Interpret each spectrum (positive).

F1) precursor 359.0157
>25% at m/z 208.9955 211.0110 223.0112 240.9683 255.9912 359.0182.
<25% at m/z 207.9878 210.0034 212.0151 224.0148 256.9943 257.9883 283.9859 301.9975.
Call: Losses from the precursor: C2H5NO2 to 283.9859. Main product ions: 301.9975 C11H12NO3S3+, 283.9859 C11H10NO2S3+, 257.9883 C9H8NO4S2+, 255.9912 C10H10NOS3+, 210.0034 C9H8NOS2+, 207.9878 C9H6NOS2+. C13H15N2O4S3+; most likely C13H14N2O4S3 as [M+H]+. No structure assigned. (p = 0.82). Eluted at 7.3 min.

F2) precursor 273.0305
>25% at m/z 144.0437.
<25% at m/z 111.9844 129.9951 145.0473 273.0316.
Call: [M+H]+ of C13H8N2O3S, probably Indolokine A5, O=C(O)c1csc(C(=O)c2c[nH]c3ccccc23)n1. (p = 0.74). Eluted at 7.3 min.
Chance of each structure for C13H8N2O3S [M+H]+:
- Indolokine A5, O=C(O)c1csc(C(=O)c2c[nH]c3ccccc23)n1: 74%
- 1H-indole-3-carbonyl 1,3-thiazole-4-carboxylate, O=C(OC(=O)c1c[nH]c2ccccc12)c1cscn1: 3%
- other: 23%

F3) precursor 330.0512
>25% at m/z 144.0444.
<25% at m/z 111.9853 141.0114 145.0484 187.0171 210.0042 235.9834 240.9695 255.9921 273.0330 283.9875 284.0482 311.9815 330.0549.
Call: Losses from the precursor: CH2O2 to 284.0482. Fragment formulas: 284.0482 C14H10N3O2S+, 273.0330 C13H9N2O3S+, 144.0444 C9H6NO+, 141.0114 C5H5N2OS+, 111.9853 C4H2NOS+. [M+H]+ of C15H11N3O4S, probably Indolokine A3, O=C(O)CNC(=O)c1csc(C(=O)c2c[nH]c3ccccc23)n1. Class: Carboxylic acids and derivatives. (p = 0.78). Eluted at 7.3 min.
Chance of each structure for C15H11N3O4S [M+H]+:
- Indolokine A3, O=C(O)CNC(=O)c1csc(C(=O)c2c[nH]c3ccccc23)n1: 78%
- other: 22%

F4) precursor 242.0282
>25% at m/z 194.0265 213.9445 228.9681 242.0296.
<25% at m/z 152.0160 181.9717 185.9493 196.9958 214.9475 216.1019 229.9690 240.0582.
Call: Losses from the precursor: CH4S to 194.0265. Best ion formula, uncertain: C10H12NO2S2+. A better scan would help confirm this. Some main peaks are unassigned, so the spectrum may be mixed. Eluted at 7.4 min.

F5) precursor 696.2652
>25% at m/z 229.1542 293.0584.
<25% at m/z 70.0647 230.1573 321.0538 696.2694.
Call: Low-mass fragments fit 70.0647 C4H8N+. Possible markers: 70.0647 (proline immonium). Formula candidates: C37H43N3NaO7S+, score 0.23. Eluted at 7.4 min.

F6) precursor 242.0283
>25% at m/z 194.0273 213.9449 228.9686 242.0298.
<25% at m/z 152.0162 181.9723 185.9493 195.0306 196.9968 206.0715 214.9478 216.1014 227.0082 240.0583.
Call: Losses from the precursor: CH4S to 194.0273. Best ion formula, uncertain: C10H12NO2S2+. A better scan would help confirm this. Some main peaks are unassigned, so the spectrum may be mixed. Eluted at 7.4 min.

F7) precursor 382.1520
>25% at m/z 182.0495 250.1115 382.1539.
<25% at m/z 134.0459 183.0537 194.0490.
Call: [M+H]+ of C16H23N5O4S, probably CSc1nc(NCC=C(C)C)c2ncn(C3OC(CO)C(O)C3O)c2n1. Class: Purine nucleosides. (p = 0.78). Eluted at 7.5 min.
Chance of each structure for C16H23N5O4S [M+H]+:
- CSc1nc(NCC=C(C)C)c2ncn(C3OC(CO)C(O)C3O)c2n1: 78%
- other: 22%

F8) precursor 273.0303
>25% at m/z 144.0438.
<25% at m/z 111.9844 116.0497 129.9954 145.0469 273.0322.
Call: Fragments: 144.0438 C9H6NO+, 111.9844 C4H2NOS+. [M+H]+ of C13H8N2O3S, probably Indolokine A5, O=C(O)c1csc(C(=O)c2c[nH]c3ccccc23)n1. Class: Indoles and derivatives. (p = 0.74). Eluted at 7.5 min.
Chance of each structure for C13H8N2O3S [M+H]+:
- Indolokine A5, O=C(O)c1csc(C(=O)c2c[nH]c3ccccc23)n1: 74%
- 1H-indole-3-carbonyl 1,3-thiazole-4-carboxylate, O=C(OC(=O)c1c[nH]c2ccccc12)c1cscn1: 3%
- other: 23%

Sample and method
Source: Burkholderia
MS platform: impact
Preparation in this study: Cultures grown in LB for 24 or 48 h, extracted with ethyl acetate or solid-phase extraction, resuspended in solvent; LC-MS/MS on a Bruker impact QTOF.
Strain: Burkholderia cenocepacia J2315 hmgA variant
Medium: LB
Genotype: hmgA variant
Time: 48 h
Extract: ethyl acetate
Dataset: Burkholderia trimethoprim LB
Keywords: Burkholderia, Trimethoprim
Repository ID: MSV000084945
